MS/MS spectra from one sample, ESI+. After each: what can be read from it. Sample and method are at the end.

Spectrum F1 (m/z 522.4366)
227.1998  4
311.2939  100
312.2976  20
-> Ion formula C28H60NO7+; adduct and structure open. Some main peaks are unassigned, so the spectrum may be mixed. RT 391 s.

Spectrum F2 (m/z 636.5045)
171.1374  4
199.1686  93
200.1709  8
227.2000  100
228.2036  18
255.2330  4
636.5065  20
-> Likely CCCCCCCCCCCC(=O)OCCOCCOCCOCCOCCOCCOC(=O)CCCCCCCCC or a close isomer (C34H66O9, [M+NH4]+). (p = 0.73). RT 426 s.
Candidates for C34H66O9 [M+NH4]+, with the chance of each: CCCCCCCCCCCC(=O)OCCOCCOCCOCCOCCOCCOC(=O)CCCCCCCCC: 73% | none of these: 27%

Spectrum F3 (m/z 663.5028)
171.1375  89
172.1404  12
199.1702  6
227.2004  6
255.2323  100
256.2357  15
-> Ion formula C36H71O10+; adduct and structure open. This ion alone may not settle the call. RT 420 s.

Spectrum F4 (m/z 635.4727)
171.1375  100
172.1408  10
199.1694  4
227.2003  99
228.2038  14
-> Tentatively CCCCCCCCCCCC(=O)OCCOCCOCCOCCOCCOCCOCCOC(=O)CCCCCCC or a related isomer (C34H66O10, [M+H]+). (p = 0.69). RT 384 s.
Candidates for C34H66O10 [M+H]+, with the chance of each: CCCCCCCCCCCC(=O)OCCOCCOCCOCCOCCOCCOCCOC(=O)CCCCCCC: 69% | none of these: 31%

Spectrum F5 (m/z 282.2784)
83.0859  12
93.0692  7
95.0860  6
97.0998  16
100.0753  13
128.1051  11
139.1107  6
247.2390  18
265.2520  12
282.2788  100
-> Losses from the precursor: NH3 to 265.2520. Ion formula C18H36NO+; adduct and structure open. RT 350 s.

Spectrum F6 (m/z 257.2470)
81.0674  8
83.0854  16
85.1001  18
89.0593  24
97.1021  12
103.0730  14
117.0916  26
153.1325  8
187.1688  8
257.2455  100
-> Ion formula C16H33O2+; adduct and structure open. RT 388 s.

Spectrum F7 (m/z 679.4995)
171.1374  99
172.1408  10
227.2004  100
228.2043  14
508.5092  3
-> Likely CCCCCCCCCCCC(=O)OCCOCCOCCOCCOCCOCCOCCOCCOC(=O)CCCCCCC or a close isomer (C36H70O11, [M+H]+). (p = 0.74). RT 377 s.
Candidates for C36H70O11 [M+H]+, with the chance of each: CCCCCCCCCCCC(=O)OCCOCCOCCOCCOCCOCCOCCOCCOC(=O)CCCCCCC: 74% | none of these: 26%

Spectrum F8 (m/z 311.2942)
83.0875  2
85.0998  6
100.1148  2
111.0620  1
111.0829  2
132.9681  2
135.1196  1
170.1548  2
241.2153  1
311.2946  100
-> C20H39O2+; most likely C20H38O2 as [M+H]+. No structure assigned. RT 400 s.

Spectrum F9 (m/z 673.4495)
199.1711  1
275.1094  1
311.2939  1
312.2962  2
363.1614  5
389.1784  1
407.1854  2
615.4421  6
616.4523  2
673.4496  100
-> Likely CCCCCCCCCCCCCCCCCC(=O)OCCOCCOCCOCCOCCOCCOCCOCC(=O)O or a close isomer (C34H66O11, [M+Na]+). (p = 0.74). RT 373 s.
Candidates for C34H66O11 [M+Na]+, with the chance of each: CCCCCCCCCCCCCCCCCC(=O)OCCOCCOCCOCCOCCOCCOCCOCC(=O)O: 74% | none of these: 26%

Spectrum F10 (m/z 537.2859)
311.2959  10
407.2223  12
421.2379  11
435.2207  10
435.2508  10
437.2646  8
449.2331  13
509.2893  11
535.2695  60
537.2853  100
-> Losses from the precursor: CO to 509.2893. C33H37N4O3+; most likely C33H36N4O3 as [M+H]+. No structure assigned. RT 391 s.

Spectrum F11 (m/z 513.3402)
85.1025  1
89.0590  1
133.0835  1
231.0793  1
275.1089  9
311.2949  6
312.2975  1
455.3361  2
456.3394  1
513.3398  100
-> Tentatively CCCCCCCCCCCCCCCC(=O)OCCOCCOCCOCCOCC(=O)O or a related isomer (C26H50O8, [M+Na]+). (p = 0.66). RT 347 s.

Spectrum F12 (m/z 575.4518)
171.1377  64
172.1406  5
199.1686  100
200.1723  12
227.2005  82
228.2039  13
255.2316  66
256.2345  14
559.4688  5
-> Likely CCCCCCCCCCCC(=O)OCCOCCOCCOCCOCCOC(=O)CCCCCCCCC or a close isomer (C32H62O8, [M+H]+). Class: Glycerolipids. (p = 0.70). RT 437 s.
Candidates for C32H62O8 [M+H]+, with the chance of each: CCCCCCCCCCCC(=O)OCCOCCOCCOCCOCCOC(=O)CCCCCCCCC: 70% | none of these: 30%

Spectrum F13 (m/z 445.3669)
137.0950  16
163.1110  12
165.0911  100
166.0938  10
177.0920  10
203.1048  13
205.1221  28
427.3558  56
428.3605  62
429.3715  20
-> Losses from the precursor: H2O to 427.3558. C29H49O3+; most likely C29H48O3 as [M+H]+. No structure assigned. Class: Prenol lipids. (p = 0.83). RT 415 s.
Candidates for C29H48O3 [M+H]+, with the chance of each: Cc1c(C)c2c(c(C)c1O)CC(=O)C(C)(CCCC(C)CCCC(C)CCCC(C)C)O2: 4% | Cc1c(C)c2c(c(C)c1O)CCC(C)(CCCC(C)CCCC(C)CCCC(C)C=O)O2 (in silico): 3% | Cc1c(C)c2c(c(C)c1O)CCC(C)(CCCC(C)CCCC(C)CCCC1(C)CO1)O2 (in silico): 3% | none of these: 90%

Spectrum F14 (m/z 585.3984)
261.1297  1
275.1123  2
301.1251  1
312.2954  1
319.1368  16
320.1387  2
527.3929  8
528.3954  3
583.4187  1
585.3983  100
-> Likely CCCCCCCCCCCCCCCCCC(=O)OCCOCCOCCOCCOCCOCC(=O)O or a close isomer (C30H58O9, [M+Na]+). Class: Carboxylic acids and derivatives. (p = 0.71). RT 381 s.
Candidates for C30H58O9 [M+Na]+, with the chance of each: CCCCCCCCCCCCCCCCCC(=O)OCCOCCOCCOCCOCCOCC(=O)O: 71% | none of these: 29%

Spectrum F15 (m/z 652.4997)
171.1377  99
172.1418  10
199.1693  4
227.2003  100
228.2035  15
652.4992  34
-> Tentatively CCCCCCCCCCCC(=O)OCCOCCOCCOCCOCCOCCOCCOC(=O)CCCCCCC or a related isomer (C34H66O10, [M+NH4]+). Class: Fatty Acyls. (p = 0.68). RT 384 s.
Candidates for C34H66O10 [M+NH4]+, with the chance of each: CCCCCCCCCCCC(=O)OCCOCCOCCOCCOCCOCCOCCOC(=O)CCCCCCC: 68% | none of these: 32%

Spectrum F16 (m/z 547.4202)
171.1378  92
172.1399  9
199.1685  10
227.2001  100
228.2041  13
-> Tentatively CCCCCCCCCCCC(=O)OCCOCCOCCOCCOCCOC(=O)CCCCCCC or a related isomer (C30H58O8, [M+H]+). Class: Glycerolipids. (p = 0.70). RT 402 s.
Candidates for C30H58O8 [M+H]+, with the chance of each: CCCCCCCCCCCC(=O)OCCOCCOCCOCCOCCOC(=O)CCCCCCC: 70% | CCCCCCCCCCCC(=O)OCCOCCOCCOCCOCCOC(=O)C(CC)CCCC: 8% | none of these: 22%

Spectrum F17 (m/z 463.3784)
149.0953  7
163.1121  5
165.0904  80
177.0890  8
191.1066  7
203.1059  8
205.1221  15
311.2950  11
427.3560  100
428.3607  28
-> Losses from the precursor: 2 H2O to 427.3560. Tentatively Cc1c(C)c2c(c(C)c1O)CCC(C)(CCCC(C)CCCC(C)(O)CCCC(C)(C)O)O2 or a related isomer (C29H50O4, [M+H]+). Class: Prenol lipids. (p = 0.51). RT 351 s.
Candidates for C29H50O4 [M+H]+, with the chance of each: Cc1c(C)c2c(c(C)c1O)CCC(C)(CCCC(C)CCCC(C)(O)CCCC(C)(C)O)O2: 29% | CC1=C(C)C(=O)C(CCC(C)(O)CCCC(C)CCCC(C)CCCC(C)(C)O)=C(C)C1=O: 10% | Cc1c(C)c2c(c(C)c1O)CCC(C)(CCCC(C)CC(O)CC(C)CCCC(C)(C)O)O2: 9% | Cc1c(C)c2c(c(C)c1O)CC(O)C(C)(CCCC(C)CCCC(C)CCCC(C)CO)O2 (in silico): 4% | none of these: 48%

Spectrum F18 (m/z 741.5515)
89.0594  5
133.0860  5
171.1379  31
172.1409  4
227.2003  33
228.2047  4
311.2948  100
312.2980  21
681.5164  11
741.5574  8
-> Best ion formula, uncertain: C38H78NO12+. The selected precursor is its M+1 isotope peak. RT 371 s.

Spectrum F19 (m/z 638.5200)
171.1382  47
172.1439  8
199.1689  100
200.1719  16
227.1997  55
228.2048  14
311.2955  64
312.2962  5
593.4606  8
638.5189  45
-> Likely CCCCCCCCCCCCCCCCCC(=O)OCCOCCOCCOCCOCCOCCOCCOCC or a close isomer (C34H68O9, [M+NH4]+). (p = 0.71). RT 381 s.
Candidates for C34H68O9 [M+NH4]+, with the chance of each: CCCCCCCCCCCCCCCCCC(=O)OCCOCCOCCOCCOCCOCCOCCOCC: 71% | none of these: 29%

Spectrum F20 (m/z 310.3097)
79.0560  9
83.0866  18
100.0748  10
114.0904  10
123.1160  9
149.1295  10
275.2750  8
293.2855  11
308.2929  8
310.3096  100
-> Best ion formula, uncertain: C20H40NO+. RT 397 s.

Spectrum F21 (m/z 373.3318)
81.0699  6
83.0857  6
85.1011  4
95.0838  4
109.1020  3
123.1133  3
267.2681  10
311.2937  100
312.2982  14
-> Likely 2-(2-hydroxyethoxy)ethyl octadecanoate, CCCCCCCCCCCCCCCCCC(=O)OCCOCCO or a close isomer (C22H44O4, [M+H]+). Class: Fatty Acyls. (p = 0.75). RT 418 s.
Candidates for C22H44O4 [M+H]+, with the chance of each: 2-(2-hydroxyethoxy)ethyl octadecanoate, CCCCCCCCCCCCCCCCCC(=O)OCCOCCO: 75% | 2-(2-hydroxyethoxy)ethyl 16-methylheptadecanoate, CC(C)CCCCCCCCCCCCCCC(=O)OCCOCCO: 3% | none of these: 22%

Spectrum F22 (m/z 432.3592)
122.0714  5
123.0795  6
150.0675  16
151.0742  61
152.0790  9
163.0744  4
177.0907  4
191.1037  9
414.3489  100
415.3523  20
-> Ranked ion formulas (unconfirmed): C24H51NO3P+ (score 0.22, explains 56%). RT 395 s.

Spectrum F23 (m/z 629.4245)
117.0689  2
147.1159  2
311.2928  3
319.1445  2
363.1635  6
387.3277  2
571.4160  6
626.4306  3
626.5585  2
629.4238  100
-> Ion formula C32H62NaO10+; adduct and structure open. This scan alone may not settle the call. RT 380 s.

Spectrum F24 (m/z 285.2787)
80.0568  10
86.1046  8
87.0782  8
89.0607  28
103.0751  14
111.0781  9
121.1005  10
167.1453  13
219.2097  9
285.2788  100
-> Ion formula C18H37O2+; adduct and structure open. RT 432 s.

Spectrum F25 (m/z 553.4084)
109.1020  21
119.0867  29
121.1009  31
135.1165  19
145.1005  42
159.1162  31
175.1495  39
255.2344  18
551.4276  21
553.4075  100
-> By mass alone: 159.1162 C12H15+, 145.1005 C11H13+, 121.1009 C9H13+. RT 450 s.

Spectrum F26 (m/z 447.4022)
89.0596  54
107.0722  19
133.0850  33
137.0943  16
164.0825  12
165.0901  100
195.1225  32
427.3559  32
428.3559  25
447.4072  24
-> By mass alone: 89.0596 C4H9O2+. Often a marker: 89.0596 (polyethylene glycol unit); isomers are possible. RT 426 s.

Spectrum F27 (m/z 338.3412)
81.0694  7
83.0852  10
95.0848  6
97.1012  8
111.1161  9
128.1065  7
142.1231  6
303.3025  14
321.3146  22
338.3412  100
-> Losses from the precursor: NH3 to 321.3146, H2O + NH3 to 303.3025. Tentatively the lipid FA 22:1 amide (C22H43NO, [M+H]+). (p = 0.50). RT 439 s.

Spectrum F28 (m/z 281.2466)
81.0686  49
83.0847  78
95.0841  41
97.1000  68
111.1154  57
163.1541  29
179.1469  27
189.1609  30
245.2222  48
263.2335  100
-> Ion formula C18H33O2+; adduct and structure open. This scan alone may not settle the call. RT 362 s.

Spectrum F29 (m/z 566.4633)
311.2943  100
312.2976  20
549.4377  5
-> Likely CCCCCCCCCCCCCCCCCC(=O)OCCOCCOCCOCCOCCOCCO or a close isomer (C30H60O8, [M+NH4]+). Class: Fatty Acyls. (p = 0.72). RT 386 s.
Candidates for C30H60O8 [M+NH4]+, with the chance of each: CCCCCCCCCCCCCCCCCC(=O)OCCOCCOCCOCCOCCOCCO: 72% | none of these: 28%

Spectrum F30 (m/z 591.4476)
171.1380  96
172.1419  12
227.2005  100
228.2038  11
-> Likely CCCCCCCCCCCC(=O)OCCOCCOCCOCCOCCOCCOC(=O)CCCCCCC or a close isomer (C32H62O9, [M+H]+). (p = 0.73). RT 394 s.
Candidates for C32H62O9 [M+H]+, with the chance of each: CCCCCCCCCCCC(=O)OCCOCCOCCOCCOCCOCCOC(=O)CCCCCCC: 73% | CCCCCCCCCCCC(=O)OCCOCCOCCOCCOCCOCCOC(=O)C(CC)CCCC: 3% | none of these: 24%

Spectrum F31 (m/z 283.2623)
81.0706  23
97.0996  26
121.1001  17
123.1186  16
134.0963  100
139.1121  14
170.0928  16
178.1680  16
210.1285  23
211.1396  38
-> Best ion formula, uncertain: C18H35O2+. RT 396 s.

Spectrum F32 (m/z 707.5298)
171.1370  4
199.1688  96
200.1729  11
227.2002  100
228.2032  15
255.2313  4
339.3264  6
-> Likely CCCCCCCCCCCC(=O)OCCOCCOCCOCCOCCOCCOCCOCCOC(=O)CCCCCCCCC or a close isomer (C38H74O11, [M+H]+). Class: Glycerolipids. (p = 0.75). RT 408 s.
Candidates for C38H74O11 [M+H]+, with the chance of each: CCCCCCCCCCCC(=O)OCCOCCOCCOCCOCCOCCOCCOCCOC(=O)CCCCCCCCC: 75% | none of these: 25%

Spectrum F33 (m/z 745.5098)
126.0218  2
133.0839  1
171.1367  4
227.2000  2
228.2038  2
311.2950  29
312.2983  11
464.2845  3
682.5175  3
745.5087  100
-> Best ion formula, uncertain: C38H74NaO12+. This ion alone may not settle the call. RT 371 s.

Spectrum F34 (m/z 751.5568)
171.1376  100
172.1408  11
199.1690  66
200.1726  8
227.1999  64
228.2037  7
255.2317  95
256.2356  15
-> Best ion formula, uncertain: C40H79O12+. (p = 0.50). RT 401 s.
Candidates for C40H78O12 [M+H]+, with the chance of each: CCCCCCCCCCCCCC(=O)OCCOCCOCCOCCOCCOCCOCCOCCOCCOC(=O)CCCCCCC (in silico): 23% | none of these: 77%

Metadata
Source: Homo sapiens
Mass spectrometer: maXis
Method: maXis QTOF LC-MS
Dataset: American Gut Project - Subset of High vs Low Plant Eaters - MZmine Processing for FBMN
